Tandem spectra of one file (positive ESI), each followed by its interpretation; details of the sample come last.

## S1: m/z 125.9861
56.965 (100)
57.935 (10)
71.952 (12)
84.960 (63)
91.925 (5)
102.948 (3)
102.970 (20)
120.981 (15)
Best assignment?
Likely inorganic or metal-containing ion. RT 13.8 min.

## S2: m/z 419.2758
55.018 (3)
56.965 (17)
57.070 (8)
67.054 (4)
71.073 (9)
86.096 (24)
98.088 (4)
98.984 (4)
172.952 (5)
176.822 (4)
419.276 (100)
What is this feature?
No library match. Formula: undetermined. Small ions: 86.096 C5H12N+, 67.054 C5H7+, 57.070 C4H9+, 55.018 C3H3O+. Commonly read as 86.096 (leucine or isoleucine immonium), though other structures fit. RT 13.8 min.

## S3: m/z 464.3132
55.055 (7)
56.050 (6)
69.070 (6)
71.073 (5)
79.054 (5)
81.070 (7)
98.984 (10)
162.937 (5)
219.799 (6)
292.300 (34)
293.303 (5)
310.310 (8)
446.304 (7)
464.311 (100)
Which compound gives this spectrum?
Assigned ions: 292.300 C20H38N+, 98.984 H4O4P+. Likely the lipid LPE O-18:2 (C23H46NO6P, [M+H]+). RT 13.7 min.

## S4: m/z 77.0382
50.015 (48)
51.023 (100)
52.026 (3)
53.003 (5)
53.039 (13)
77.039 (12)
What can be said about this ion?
[M+H-H2O]+ of C6H6O; best candidate, uncertain: Phenol, Oc1ccccc1. RT 13.7 min.
Structure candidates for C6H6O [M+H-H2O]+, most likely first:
  Phenol, Oc1ccccc1, p=0.67
  none of these, p=0.33

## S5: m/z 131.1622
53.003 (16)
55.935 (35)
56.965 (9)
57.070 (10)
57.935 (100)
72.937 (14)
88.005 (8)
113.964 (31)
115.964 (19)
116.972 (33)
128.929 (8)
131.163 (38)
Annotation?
Likely inorganic or metal-containing ion. RT 13.7 min.

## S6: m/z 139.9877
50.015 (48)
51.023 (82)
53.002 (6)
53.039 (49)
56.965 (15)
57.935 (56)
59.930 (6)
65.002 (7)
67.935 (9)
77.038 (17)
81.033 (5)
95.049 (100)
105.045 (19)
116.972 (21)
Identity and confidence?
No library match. Formula: undetermined. RT 13.7 min.

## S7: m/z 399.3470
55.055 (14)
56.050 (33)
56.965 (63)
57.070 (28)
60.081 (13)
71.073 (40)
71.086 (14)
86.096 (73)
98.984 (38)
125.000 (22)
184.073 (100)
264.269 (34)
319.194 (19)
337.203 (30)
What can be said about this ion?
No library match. Formula: undetermined. Small ions: 86.096 C5H12N+, 71.086 C5H11+, 57.070 C4H9+, 56.050 C3H6N+, 55.055 C4H7+. RT 13.7 min.

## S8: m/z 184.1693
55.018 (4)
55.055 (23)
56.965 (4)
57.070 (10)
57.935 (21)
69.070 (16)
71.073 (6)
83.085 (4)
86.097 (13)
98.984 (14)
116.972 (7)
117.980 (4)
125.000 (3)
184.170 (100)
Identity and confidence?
Assigned ions: 86.097 C5H12N+, 83.085 C6H11+, 69.070 C5H9+, 57.070 C4H9+, 55.055 C4H7+, 55.018 C3H3O+. Tentative composition C11H22NO+. RT 13.7 min.

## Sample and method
Organism or sample type: Homo sapiens
Mass spectrometer: Q Exactive
Material: plasma
Clinical group: first episode psychosis
Study: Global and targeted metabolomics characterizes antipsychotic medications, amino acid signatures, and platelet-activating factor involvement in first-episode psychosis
